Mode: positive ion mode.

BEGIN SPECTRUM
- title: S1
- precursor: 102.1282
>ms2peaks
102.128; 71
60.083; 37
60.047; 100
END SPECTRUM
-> Best ion formula, uncertain: C6H16N+. Some main peaks are unassigned, so the spectrum may be mixed. Retention time: 7.8 min.

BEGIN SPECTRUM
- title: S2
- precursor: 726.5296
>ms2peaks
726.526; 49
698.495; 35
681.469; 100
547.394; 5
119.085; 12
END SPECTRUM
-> Small ions: 119.085 C9H11+. Formula candidates: C44H72NO7+, score 0.32. Retention time: 6.2 min.

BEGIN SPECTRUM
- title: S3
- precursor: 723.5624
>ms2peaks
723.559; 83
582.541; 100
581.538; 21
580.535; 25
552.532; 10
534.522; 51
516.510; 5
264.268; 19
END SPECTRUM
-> Precursor loses C2H8NO4P to 582.541. Formula candidates: C38H80N2O8P+, score 0.24. Retention time: 7.4 min.

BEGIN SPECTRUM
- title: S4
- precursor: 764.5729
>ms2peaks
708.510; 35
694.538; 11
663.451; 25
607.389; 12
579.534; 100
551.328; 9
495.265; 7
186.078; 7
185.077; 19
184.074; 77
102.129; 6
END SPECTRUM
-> Precursor loses C4H8 to 708.510. Small ions: 102.129 C6H16N+. Retention time: 7.7 min.

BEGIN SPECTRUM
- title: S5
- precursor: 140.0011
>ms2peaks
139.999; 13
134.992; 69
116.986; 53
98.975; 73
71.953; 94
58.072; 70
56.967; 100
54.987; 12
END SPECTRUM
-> Likely inorganic or metal-containing ion. Retention time: 18.0 min.

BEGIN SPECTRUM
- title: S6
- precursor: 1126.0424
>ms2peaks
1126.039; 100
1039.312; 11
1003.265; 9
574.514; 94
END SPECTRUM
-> The ion is C70H138N2NaO6+. Another ion of the same compound would help confirm this. Some main peaks are unassigned, so the spectrum may be mixed. Retention time: 7.3 min.

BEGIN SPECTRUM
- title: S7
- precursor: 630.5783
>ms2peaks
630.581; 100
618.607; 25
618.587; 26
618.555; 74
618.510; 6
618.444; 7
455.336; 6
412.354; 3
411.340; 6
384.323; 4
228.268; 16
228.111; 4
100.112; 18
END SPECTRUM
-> The ion is C39H77NNaO3+. Another ion of the same compound would help confirm this. Retention time: 8.2 min.

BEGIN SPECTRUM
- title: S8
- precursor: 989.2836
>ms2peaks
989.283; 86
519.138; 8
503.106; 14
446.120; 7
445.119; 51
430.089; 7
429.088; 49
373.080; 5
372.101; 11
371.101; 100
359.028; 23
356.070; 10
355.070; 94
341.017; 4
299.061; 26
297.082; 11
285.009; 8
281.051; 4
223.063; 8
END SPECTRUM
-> Likely siloxane background ion. Retention time: 10.2 min.

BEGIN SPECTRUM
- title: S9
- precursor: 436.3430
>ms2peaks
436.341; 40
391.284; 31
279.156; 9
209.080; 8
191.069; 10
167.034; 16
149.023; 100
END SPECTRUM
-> Likely formula C26H42O4 ([M+NH4]+, ion C26H46NO4+). Likely class: Benzene and substituted derivatives. A better scan would help confirm this. Retention time: 9.8 min.
Assigned peaks: 149.023 C8H5O3+; 167.034 C8H7O4+; 191.069 C11H11O3+; 209.080 C11H13O4+; 391.284 C24H39O4+; 436.341 precursor

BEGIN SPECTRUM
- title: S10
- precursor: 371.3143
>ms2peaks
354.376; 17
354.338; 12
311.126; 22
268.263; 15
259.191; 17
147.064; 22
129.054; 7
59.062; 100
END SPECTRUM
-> Best ion formula, uncertain: C22H43O4+. The call may need more than this one scan. Retention time: 16.1 min.

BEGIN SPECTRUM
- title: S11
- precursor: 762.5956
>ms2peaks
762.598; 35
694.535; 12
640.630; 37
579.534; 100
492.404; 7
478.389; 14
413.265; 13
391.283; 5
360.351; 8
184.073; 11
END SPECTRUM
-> A weak lead: PC 34:0, C42H84NO8P, [M+H]+. A better scan would help confirm this. Retention time: 9.5 min.
Assigned peaks: 184.073 C5H15NO4P+; 391.283 C24H39O4+; 413.265 C19H42O7P+; 579.534 C37H71O4+; 694.535 C37H77NO8P+; 762.598 precursor

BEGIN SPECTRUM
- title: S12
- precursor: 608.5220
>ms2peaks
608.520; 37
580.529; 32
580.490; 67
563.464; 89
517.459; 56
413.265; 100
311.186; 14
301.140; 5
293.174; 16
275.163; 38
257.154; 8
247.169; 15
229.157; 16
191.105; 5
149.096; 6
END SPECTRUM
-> Best ion formula, uncertain: C37H70NO5+. Retention time: 6.8 min.
Assigned peaks: 149.096 C10H13O+; 191.105 C12H15O2+; 229.157 C16H21O+; 247.169 C16H23O2+; 257.154 C17H21O2+; 275.163 C17H23O3+; 293.174 C17H25O4+; 311.186 C17H27O5+; 517.459 C34H61O3+; 563.464 C35H63O5+; 580.490 C35H66NO5+; 580.529 C36H70NO4+; 608.520 precursor

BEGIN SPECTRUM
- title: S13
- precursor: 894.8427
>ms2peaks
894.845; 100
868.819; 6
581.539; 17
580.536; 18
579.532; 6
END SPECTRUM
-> The ion is C56H112NO6+. Retention time: 10.9 min.

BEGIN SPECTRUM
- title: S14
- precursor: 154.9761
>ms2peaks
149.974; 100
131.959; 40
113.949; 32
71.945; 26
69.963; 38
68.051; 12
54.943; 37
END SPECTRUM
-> Likely inorganic or metal-containing ion. Retention time: 8.2 min.

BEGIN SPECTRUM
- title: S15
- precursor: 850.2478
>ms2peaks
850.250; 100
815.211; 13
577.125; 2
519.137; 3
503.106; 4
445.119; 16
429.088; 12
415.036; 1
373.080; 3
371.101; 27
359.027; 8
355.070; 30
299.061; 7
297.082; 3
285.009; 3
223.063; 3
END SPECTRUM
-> Likely siloxane background ion. Retention time: 6.1 min.

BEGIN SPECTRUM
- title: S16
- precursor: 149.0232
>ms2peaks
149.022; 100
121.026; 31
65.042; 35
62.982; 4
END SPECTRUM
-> The ion is C8H5O3+. Retention time: 7.0 min.

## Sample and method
Run details: run type: pooled QC
Project: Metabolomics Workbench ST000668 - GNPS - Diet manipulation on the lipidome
Keywords: Metabolomics Workbench, ST000668, MS analysis
